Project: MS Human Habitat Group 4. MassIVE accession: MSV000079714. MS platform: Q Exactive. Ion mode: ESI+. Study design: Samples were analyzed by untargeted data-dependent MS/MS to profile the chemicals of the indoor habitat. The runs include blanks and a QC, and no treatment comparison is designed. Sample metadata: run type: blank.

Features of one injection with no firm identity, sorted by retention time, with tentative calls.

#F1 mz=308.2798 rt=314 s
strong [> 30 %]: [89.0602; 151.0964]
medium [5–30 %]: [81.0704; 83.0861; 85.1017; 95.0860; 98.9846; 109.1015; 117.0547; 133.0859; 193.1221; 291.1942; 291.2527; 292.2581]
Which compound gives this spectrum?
Tentatively 2-[2-(2-decoxyethoxy)ethoxy]ethanol, CCCCCCCCCCOCCOCCOCCO or a related isomer (C16H34O4, [M+NH4]+). Class: Organooxygen compounds.
Assigned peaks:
- 81.0704 = C6H9+
- 83.0861 = C6H11+
- 85.1017 = C6H13+
- 95.0860 = C7H11+
- 109.1015 = C8H13+
- 117.0547 = C5H9O3+
- 151.0964 = C6H15O4+
- 291.2527 = C16H35O4+
Possible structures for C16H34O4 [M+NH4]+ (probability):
- 2-[2-(2-decoxyethoxy)ethoxy]ethanol, CCCCCCCCCCOCCOCCOCCO (0.52)
- 2-[2-[2-(8-methylnonoxy)ethoxy]ethoxy]ethanol, CC(C)CCCCCCCOCCOCCOCCO (0.11)
- other (0.37)

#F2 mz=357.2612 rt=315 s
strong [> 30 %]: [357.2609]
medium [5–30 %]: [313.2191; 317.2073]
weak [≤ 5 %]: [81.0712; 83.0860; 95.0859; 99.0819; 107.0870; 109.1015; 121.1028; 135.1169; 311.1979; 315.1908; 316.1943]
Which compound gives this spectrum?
Best ion formula, uncertain: C18H38NaO5+.

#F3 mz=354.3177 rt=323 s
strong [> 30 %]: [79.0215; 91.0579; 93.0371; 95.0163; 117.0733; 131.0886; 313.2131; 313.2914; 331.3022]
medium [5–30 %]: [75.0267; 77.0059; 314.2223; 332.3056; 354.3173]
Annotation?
No annotation.

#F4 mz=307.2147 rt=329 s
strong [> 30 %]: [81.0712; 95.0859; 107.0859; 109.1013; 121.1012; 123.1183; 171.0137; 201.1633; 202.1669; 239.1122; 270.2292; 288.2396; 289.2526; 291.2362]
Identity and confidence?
By mass alone: 121.1012 C9H13+, 109.1013 C8H13+, 107.0859 C8H11+, 95.0859 C7H11+.

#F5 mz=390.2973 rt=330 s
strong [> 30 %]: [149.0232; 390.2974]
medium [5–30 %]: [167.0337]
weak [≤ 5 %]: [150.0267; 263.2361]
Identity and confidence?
The ion is C22H41NNaO3+. Another ion of the same compound would help confirm this.

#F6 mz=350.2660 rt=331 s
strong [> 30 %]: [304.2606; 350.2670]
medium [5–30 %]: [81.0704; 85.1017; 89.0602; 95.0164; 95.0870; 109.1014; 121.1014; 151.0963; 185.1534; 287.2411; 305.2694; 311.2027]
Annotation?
Mass differences fit CH2O2 to 304.2606. By mass alone: 121.1014 C9H13+, 109.1014 C8H13+, 89.0602 C4H9O2+, 85.1017 C6H13+, 81.0704 C6H9+. Possible markers: 89.0602 (polyethylene glycol unit).

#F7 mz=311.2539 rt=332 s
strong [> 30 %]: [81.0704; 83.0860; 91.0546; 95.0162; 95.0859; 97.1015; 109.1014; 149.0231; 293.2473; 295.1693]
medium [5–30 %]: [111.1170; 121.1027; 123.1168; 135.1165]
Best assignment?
By mass alone: 111.1170 C8H15+, 109.1014 C8H13+, 97.1015 C7H13+, 95.0859 C7H11+, 91.0546 C7H7+, 83.0860 C6H11+, 81.0704 C6H9+. Possible markers: 91.0546 (benzyl or tropylium).

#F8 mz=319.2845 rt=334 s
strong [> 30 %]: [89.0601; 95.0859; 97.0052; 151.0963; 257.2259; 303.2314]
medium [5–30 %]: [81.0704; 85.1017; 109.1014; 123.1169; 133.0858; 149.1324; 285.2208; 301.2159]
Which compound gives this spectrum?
Tentatively Triethylene Glycol Monododecyl Ether, CCCCCCCCCCCCOCCOCCOCCO or a related isomer (C18H38O4, [M+H]+). A better scan would help confirm this.
Assigned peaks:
- 81.0704 = C6H9+
- 85.1017 = C6H13+
- 95.0859 = C7H11+
- 109.1014 = C8H13+
- 123.1169 = C9H15+
- 149.1324 = C11H17+
- 151.0963 = C6H15O4+
Possible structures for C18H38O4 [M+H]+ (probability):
- Triethylene Glycol Monododecyl Ether, CCCCCCCCCCCCOCCOCCOCCO (0.53)
- 2-[2-[2-(3-methylundecoxy)ethoxy]ethoxy]ethanol, CCCCCCCCC(C)CCOCCOCCOCCO (0.03)
- other (0.44)
